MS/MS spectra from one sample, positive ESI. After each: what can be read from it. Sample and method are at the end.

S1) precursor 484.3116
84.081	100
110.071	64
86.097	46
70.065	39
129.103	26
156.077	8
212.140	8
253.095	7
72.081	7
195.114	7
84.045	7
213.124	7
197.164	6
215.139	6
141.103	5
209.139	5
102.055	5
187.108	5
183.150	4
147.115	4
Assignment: By mass alone: 141.103 C7H13N2O+, 110.071 C5H8N3+, 86.097 C5H12N+, 84.081 C5H10N+, 84.045 C4H6NO+, 72.081 C4H10N+, 70.065 C4H8N+. No formula scored well. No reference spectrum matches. RT = 88 s

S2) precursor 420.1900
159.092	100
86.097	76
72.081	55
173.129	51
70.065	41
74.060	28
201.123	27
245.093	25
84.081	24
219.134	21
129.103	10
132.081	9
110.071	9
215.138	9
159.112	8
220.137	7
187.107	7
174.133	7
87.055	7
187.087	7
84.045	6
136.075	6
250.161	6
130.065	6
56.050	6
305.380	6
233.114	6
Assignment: By mass alone: 173.129 C8H17N2O2+, 159.092 C10H11N2+, 132.081 C9H10N+, 130.065 C9H8N+, 110.071 C5H8N3+, 87.055 C3H7N2O+, 86.097 C5H12N+, 84.081 C5H10N+, 84.045 C4H6NO+, 74.060 C3H8NO+, 72.081 C4H10N+, 70.065 C4H8N+, 56.050 C3H6N+. No formula scored well. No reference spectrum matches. RT = 94 s

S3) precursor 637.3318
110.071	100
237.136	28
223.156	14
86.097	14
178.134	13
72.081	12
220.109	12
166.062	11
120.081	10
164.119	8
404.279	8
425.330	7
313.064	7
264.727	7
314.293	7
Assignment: By mass alone: 120.081 C8H10N+, 110.071 C5H8N3+, 86.097 C5H12N+, 72.081 C4H10N+. No formula scored well. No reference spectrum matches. RT = 110 s

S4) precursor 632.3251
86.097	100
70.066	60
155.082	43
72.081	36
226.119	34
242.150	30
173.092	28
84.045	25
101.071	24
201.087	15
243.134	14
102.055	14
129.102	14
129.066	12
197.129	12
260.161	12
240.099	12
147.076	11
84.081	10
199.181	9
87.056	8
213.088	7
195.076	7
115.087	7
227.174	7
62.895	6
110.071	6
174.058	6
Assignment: By mass alone: 173.092 C7H13N2O3+, 155.082 C7H11N2O2+, 147.076 C5H11N2O3+, 129.066 C5H9N2O2+, 115.087 C5H11N2O+, 110.071 C5H8N3+, 102.055 C4H8NO2+, 101.071 C4H9N2O+, 87.056 C3H7N2O+, 86.097 C5H12N+, 84.081 C5H10N+, 84.045 C4H6NO+, 72.081 C4H10N+, 70.066 C4H8N+. No formula scored well. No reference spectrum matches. RT = 113 s

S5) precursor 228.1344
86.097	100	C5H12N+
155.118	16	C8H15N2O+ (C2H3NO2 lost)
70.066	12	C4H8N+
183.113	10	C9H15N2O2+ (CH3NO lost)
200.139	10	C9H18N3O2+ (CO lost)
141.102	9	C7H13N2O+ (C3H5NO2 lost)
138.092	6	C8H12NO+ (C2H6N2O2 lost)
87.056	5	C3H7N2O+
72.081	5	C4H10N+
87.100	5
129.102	4
201.123	4
199.180	4
98.024	3
84.045	2
69.070	2
88.039	2
156.102	2
84.081	2
110.071	2
96.081	1
113.108	1
Assignment: Ion formula probably C10H18N3O3+. Possibly formed in the source. Estimated probability 0.84. RT = 116 s

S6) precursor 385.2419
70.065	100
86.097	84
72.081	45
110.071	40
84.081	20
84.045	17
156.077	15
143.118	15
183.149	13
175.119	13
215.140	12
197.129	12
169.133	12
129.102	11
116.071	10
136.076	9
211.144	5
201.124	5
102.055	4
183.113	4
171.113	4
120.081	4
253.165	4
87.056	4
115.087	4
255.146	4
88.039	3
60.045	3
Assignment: By mass alone: 156.077 C6H10N3O2+, 143.118 C7H15N2O+, 136.076 C8H10NO+, 116.071 C5H10NO2+, 110.071 C5H8N3+, 86.097 C5H12N+, 84.081 C5H10N+, 84.045 C4H6NO+, 72.081 C4H10N+, 70.065 C4H8N+. No formula scored well. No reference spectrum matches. RT = 116 s

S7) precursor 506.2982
70.066	100	C4H8N+
215.140	55	C10H19N2O3+
312.192	49	C15H26N3O4+
126.055	34	C6H8NO2+
86.097	33	C5H12N+
98.060	26	C5H8NO+
506.301	24	precursor
72.081	19	C4H10N+
195.113	16	C10H15N2O2+
258.145	16	C11H20N3O4+
409.245	13	C20H33N4O5+ (C5H7NO lost)
110.071	13	C5H8N3+
167.118	11	C9H15N2O+
129.103	11
169.097	10	C8H13N2O2+
84.081	10	C5H10N+
120.081	9	C8H10N+
141.102	9	C7H13N2O+
84.045	9	C4H6NO+
136.076	7	C8H10NO+
102.055	6	C4H8NO2+
74.060	5	C3H8NO+
169.134	4
104.053	4
159.092	3
147.113	3
200.139	3
312.225	3
Assignment: Ion formula probably C25H40N5O6+. A better scan would help confirm this. Estimated probability 0.70. RT = 122 s

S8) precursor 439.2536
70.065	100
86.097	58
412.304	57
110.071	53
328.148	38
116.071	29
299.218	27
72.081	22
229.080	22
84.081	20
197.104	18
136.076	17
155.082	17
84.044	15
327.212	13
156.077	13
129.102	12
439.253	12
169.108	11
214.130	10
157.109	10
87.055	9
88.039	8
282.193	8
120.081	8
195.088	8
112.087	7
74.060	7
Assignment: By mass alone: 169.108 C7H13N4O+, 156.077 C6H10N3O2+, 155.082 C7H11N2O2+, 136.076 C8H10NO+, 120.081 C8H10N+, 116.071 C5H10NO2+, 112.087 C5H10N3+, 110.071 C5H8N3+, 88.039 C3H6NO2+, 87.055 C3H7N2O+, 86.097 C5H12N+, 84.081 C5H10N+, 84.044 C4H6NO+, 74.060 C3H8NO+, 72.081 C4H10N+, 70.065 C4H8N+. No formula scored well. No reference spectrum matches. RT = 128 s

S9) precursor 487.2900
86.097	100	C5H12N+
72.081	85	C4H10N+
70.065	49	C4H8N+
187.108	40	C8H15N2O3+
129.102	22
147.077	21	C5H11N2O3+
84.081	19	C5H10N+
130.050	17	C5H8NO3+
183.113	14	C9H15N2O2+
171.113	13	C8H15N2O2+
84.045	12	C4H6NO+
228.135	12	C10H18N3O3+
200.139	12	C9H18N3O2+
173.128	11	C8H17N2O2+
143.118	10	C7H15N2O+
101.071	9	C4H9N2O+
110.071	9	C5H8N3+
201.124	9	C9H17N2O3+
128.107	8	C7H14NO+
260.161	8	C11H22N3O4+
242.150	7	C11H20N3O3+
199.181	7	C11H23N2O+
272.124	7	C11H18N3O5+
87.055	6	C3H7N2O+
215.140	6	C10H19N2O3+
197.128	6	C10H17N2O2+
116.070	6	C5H10NO2+
102.055	5	C4H8NO2+
Assignment: Likely formula C21H38N6O7 ([M+H]+, ion C21H39N6O7+). A better scan would help confirm this. Estimated probability 0.75. RT = 131 s

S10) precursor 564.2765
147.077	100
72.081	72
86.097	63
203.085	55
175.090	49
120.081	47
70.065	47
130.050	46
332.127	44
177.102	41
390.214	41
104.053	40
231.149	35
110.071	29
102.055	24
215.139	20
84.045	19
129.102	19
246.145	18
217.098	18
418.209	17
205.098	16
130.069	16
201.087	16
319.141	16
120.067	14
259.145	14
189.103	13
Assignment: By mass alone: 147.077 C5H11N2O3+, 130.050 C5H8NO3+, 120.081 C8H10N+, 110.071 C5H8N3+, 102.055 C4H8NO2+, 86.097 C5H12N+, 84.045 C4H6NO+, 72.081 C4H10N+, 70.065 C4H8N+. No formula scored well. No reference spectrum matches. RT = 134 s

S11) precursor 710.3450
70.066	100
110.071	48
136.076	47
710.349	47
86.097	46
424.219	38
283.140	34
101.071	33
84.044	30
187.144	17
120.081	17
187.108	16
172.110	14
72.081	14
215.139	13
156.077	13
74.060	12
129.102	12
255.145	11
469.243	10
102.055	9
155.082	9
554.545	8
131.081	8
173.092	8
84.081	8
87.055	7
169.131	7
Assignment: By mass alone: 173.092 C7H13N2O3+, 156.077 C6H10N3O2+, 136.076 C8H10NO+, 131.081 C5H11N2O2+, 120.081 C8H10N+, 110.071 C5H8N3+, 102.055 C4H8NO2+, 101.071 C4H9N2O+, 87.055 C3H7N2O+, 86.097 C5H12N+, 84.081 C5H10N+, 84.044 C4H6NO+, 74.060 C3H8NO+, 72.081 C4H10N+, 70.066 C4H8N+. Formula candidates: C29H52N5O15+, score 0.08. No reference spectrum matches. RT = 139 s

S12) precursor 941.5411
200.139	100	C9H18N3O2+
129.102	100
86.097	93	C5H12N+
187.108	53	C8H15N2O3+
230.150	49	C10H20N3O3+
101.071	41	C4H9N2O+
186.088	39	C7H12N3O3+
299.172	37
228.135	35	C10H18N3O3+
413.216	26
84.081	25	C5H10N+
70.066	25	C4H8N+
84.045	23	C4H6NO+
327.167	22
212.140	19	C10H18N3O2+
356.194	13
168.077	11	C7H10N3O2+
87.055	10	C3H7N2O+
282.145	9
254.150	8	C12H20N3O3+
155.118	8	C8H15N2O+
383.193	8
143.118	7	C7H15N2O+
554.370	7
526.296	7
309.157	7
74.060	6	C3H8NO+
362.773	5
Assignment: Ion formula probably C41H73N12O13+. Estimated probability 0.69. RT = 139 s

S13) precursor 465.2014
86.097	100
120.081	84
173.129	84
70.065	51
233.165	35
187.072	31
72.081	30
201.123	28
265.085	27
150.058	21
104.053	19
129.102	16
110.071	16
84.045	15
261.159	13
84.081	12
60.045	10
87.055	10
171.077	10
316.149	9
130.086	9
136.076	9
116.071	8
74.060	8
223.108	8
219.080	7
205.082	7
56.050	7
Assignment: By mass alone: 173.129 C8H17N2O2+, 171.077 C7H11N2O3+, 136.076 C8H10NO+, 120.081 C8H10N+, 116.071 C5H10NO2+, 110.071 C5H8N3+, 87.055 C3H7N2O+, 86.097 C5H12N+, 84.081 C5H10N+, 84.045 C4H6NO+, 74.060 C3H8NO+, 72.081 C4H10N+, 70.065 C4H8N+, 60.045 C2H6NO+, 56.050 C3H6N+. Formula candidates: C18H33N4O8S+, score 0.13. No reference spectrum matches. RT = 140 s

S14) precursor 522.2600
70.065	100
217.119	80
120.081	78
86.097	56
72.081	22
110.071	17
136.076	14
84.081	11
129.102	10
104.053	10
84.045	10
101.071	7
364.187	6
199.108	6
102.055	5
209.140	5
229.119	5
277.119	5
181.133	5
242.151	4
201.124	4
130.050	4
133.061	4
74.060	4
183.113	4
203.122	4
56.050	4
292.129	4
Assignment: By mass alone: 136.076 C8H10NO+, 120.081 C8H10N+, 110.071 C5H8N3+, 102.055 C4H8NO2+, 101.071 C4H9N2O+, 86.097 C5H12N+, 84.081 C5H10N+, 84.045 C4H6NO+, 72.081 C4H10N+, 70.065 C4H8N+. Formula candidates: C29H36N3O6+, score 0.33. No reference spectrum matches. RT = 142 s

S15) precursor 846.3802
86.097	100	C5H12N+
217.083	100
245.077	96	C9H13N2O6+
70.066	79	C4H8N+
72.081	72	C4H10N+
217.118	52
244.093	41	C9H14N3O5+
201.087	38	C8H13N2O4+
187.072	36	C7H11N2O4+
115.050	35	C4H7N2O2+
286.104	31	C11H16N3O6+
315.131	30
157.134	25	C8H17N2O+
304.114	24	C11H18N3O7+
331.161	24
201.124	24	C9H17N2O3+
298.139	23	C13H20N3O5+
102.055	14	C4H8NO2+
173.129	14	C8H17N2O2+
87.055	14	C3H7N2O+
371.194	14
84.045	14	C4H6NO+
84.081	13	C5H10N+
169.098	12
185.128	12	C9H17N2O2+
214.119	12	C9H16N3O3+
171.076	12	C7H11N2O3+
258.109	11	C10H16N3O5+
Assignment: Likely formula C34H55N9O16 ([M+H]+, ion C34H56N9O16+). A better scan would help confirm this. Estimated probability 0.77. RT = 145 s

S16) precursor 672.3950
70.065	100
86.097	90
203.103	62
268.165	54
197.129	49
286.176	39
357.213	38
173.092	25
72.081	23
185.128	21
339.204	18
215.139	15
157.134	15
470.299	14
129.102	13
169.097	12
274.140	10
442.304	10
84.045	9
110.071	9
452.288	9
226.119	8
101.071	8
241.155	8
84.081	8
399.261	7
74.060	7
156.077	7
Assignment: By mass alone: 173.092 C7H13N2O3+, 169.097 C8H13N2O2+, 157.134 C8H17N2O+, 110.071 C5H8N3+, 101.071 C4H9N2O+, 86.097 C5H12N+, 84.081 C5H10N+, 84.045 C4H6NO+, 74.060 C3H8NO+, 72.081 C4H10N+, 70.065 C4H8N+. No formula scored well. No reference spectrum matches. RT = 151 s

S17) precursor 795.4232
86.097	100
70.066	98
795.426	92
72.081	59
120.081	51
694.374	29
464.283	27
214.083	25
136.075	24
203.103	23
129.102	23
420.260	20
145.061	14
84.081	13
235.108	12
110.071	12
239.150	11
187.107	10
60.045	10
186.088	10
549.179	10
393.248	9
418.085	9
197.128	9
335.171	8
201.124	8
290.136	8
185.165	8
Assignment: By mass alone: 145.061 C5H9N2O3+, 120.081 C8H10N+, 110.071 C5H8N3+, 86.097 C5H12N+, 84.081 C5H10N+, 72.081 C4H10N+, 70.066 C4H8N+, 60.045 C2H6NO+. No formula scored well. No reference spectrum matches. RT = 154 s

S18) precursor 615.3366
70.066	100	C4H8N+
86.097	82	C5H12N+
203.103	52	C8H15N2O4+
171.113	24	C8H15N2O2+
300.156	22	C13H22N3O5+
187.108	19	C8H15N2O3+
102.055	18	C4H8NO2+
72.081	16	C4H10N+
110.071	14	C5H8N3+
215.140	13	C10H19N2O3+
143.118	13	C7H15N2O+
129.102	13
84.081	11	C5H10N+
84.045	11	C4H6NO+
217.117	10
330.166	8	C14H24N3O6+
187.072	7	C7H11N2O4+
217.082	7	C8H13N2O5+
243.134	7	C11H19N2O4+
413.239	6
197.128	6	C10H17N2O2+
101.071	6	C4H9N2O+
229.155	6	C11H21N2O3+
116.071	6	C5H10NO2+
272.161	5	C12H22N3O4+
201.124	5	C9H17N2O3+
156.077	5	C6H10N3O2+
199.108	5	C9H15N2O3+
Assignment: Ion formula probably C27H47N6O10+. Estimated probability 0.66. RT = 157 s

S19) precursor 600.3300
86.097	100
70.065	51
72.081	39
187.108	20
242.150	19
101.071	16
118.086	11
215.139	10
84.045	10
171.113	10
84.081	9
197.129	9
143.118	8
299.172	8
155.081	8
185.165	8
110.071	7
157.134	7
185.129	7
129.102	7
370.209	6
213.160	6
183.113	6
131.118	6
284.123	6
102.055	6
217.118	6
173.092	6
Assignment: By mass alone: 173.092 C7H13N2O3+, 171.113 C8H15N2O2+, 157.134 C8H17N2O+, 143.118 C7H15N2O+, 131.118 C6H15N2O+, 118.086 C5H12NO2+, 110.071 C5H8N3+, 102.055 C4H8NO2+, 101.071 C4H9N2O+, 86.097 C5H12N+, 84.081 C5H10N+, 84.045 C4H6NO+, 72.081 C4H10N+, 70.065 C4H8N+. No formula scored well. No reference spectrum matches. RT = 162 s

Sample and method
Sample origin: Mus musculus
Mass spectrometer: Q Exactive
Study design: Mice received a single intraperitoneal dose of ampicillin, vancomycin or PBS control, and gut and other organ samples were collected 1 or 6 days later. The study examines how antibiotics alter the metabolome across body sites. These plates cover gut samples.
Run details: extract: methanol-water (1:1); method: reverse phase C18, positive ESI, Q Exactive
Title: ABX 3D Mouse Plates 1-16
